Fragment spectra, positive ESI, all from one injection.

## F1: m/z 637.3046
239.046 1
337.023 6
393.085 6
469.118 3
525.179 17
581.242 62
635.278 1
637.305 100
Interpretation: Ion formula probably C33H51O8P2+. This ion alone may not settle the call. tR 153 s.
Peak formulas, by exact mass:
- 337.023 C11H15O8P2+
- 393.085 C15H23O8P2+
- 469.118 C21H27O8P2+
- 525.179 C25H35O8P2+
- 581.242 C29H43O8P2+ (loss of C4H8)
- 637.305 precursor

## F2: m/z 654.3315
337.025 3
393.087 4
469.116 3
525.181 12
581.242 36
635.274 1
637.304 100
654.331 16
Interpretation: [M+NH4]+ of C33H50O8P2; best candidate, uncertain: CC(C)(C)c1ccc(OP2(=O)OCC3(CO2)COP(=O)(Oc2ccc(C(C)(C)C)cc2C(C)(C)C)OC3)c(C(C)(C)C)c1. tR 153 s.
Ranked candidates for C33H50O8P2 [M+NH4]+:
- CC(C)(C)c1ccc(OP2(=O)OCC3(CO2)COP(=O)(Oc2ccc(C(C)(C)C)cc2C(C)(C)C)OC3)c(C(C)(C)C)c1: 63%
- none of these: 37%
Peak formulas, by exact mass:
- 525.181 C25H35O8P2+
- 581.242 C29H43O8P2+ (loss of C4H11N)
- 637.304 C33H51O8P2+ (loss of NH3)
- 654.331 precursor

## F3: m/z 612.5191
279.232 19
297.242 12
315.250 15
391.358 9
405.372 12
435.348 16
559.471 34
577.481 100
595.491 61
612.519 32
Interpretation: Ion C36H70NO6+, likely [M+NH4]+ of C36H66O6; structure open. tR 153 s.
Peak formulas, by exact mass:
- 279.232 C18H31O2+
- 297.242 C18H33O3+
- 391.358 C26H47O2+
- 405.372 C27H49O2+
- 559.471 C36H63O4+ (loss of 2 H2O + NH3)
- 577.481 C36H65O5+ (loss of H2O + NH3)
- 595.491 C36H67O6+ (loss of NH3)
- 612.519 precursor

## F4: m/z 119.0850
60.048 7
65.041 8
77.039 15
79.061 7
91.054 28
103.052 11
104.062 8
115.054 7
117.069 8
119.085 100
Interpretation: Composition C9H11+; not identified further. Possibly formed in the source. tR 50 s.

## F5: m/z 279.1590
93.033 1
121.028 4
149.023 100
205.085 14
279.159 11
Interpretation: Ion C16H23O4+, likely [M+H]+ of C16H22O4; structure open. Likely class: Benzene and substituted derivatives. tR 119 s.
Ranked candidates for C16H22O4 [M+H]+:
- Dibutyl phthalate, CCCCOC(=O)c1ccccc1C(=O)OCCCC: 33%
- Octyl hydrogen phthalate, CCCCCCCCOC(=O)c1ccccc1C(=O)O: 11%
- Diisobutyl phthalate, CC(C)COC(=O)c1ccccc1C(=O)OCC(C)C: 7%
- Butyl isobutyl phthalate, CCCCOC(=O)c1ccccc1C(=O)OCC(C)C: 4%
- none of these: 45%
Peak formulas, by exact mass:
- 121.028 C7H5O2+
- 149.023 C8H5O3+
- 205.085 C12H13O3+ (loss of C4H10O)
- 279.159 precursor

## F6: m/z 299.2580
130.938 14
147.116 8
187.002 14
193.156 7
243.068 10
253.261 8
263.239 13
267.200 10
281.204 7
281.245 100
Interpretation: Composition C18H35O3+; not identified further. This scan alone may not settle the call. tR 65 s.

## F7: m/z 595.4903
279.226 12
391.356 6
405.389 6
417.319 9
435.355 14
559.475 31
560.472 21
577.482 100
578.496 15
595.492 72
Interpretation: Ion formula probably C36H67O6+. This scan alone may not settle the call. tR 143 s.
Peak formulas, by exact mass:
- 391.356 C26H47O2+
- 417.319 C23H45O6+
- 577.482 C36H65O5+ (loss of H2O)
- 595.492 precursor

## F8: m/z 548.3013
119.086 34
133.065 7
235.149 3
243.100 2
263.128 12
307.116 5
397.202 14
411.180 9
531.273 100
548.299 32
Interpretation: Ion C33H42NO6+, likely [M+NH4]+ of C33H38O6; structure open. tR 125 s.
Peak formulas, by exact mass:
- 119.086 C9H11+
- 133.065 C9H9O+
- 263.128 C15H19O4+
- 307.116 C16H19O6+
- 397.202 C24H29O5+
- 411.180 C24H27O6+
- 531.273 C33H39O6+ (loss of NH3)
- 548.299 precursor

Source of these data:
Method: positive mode QTOF
Run type: pooled QC
Data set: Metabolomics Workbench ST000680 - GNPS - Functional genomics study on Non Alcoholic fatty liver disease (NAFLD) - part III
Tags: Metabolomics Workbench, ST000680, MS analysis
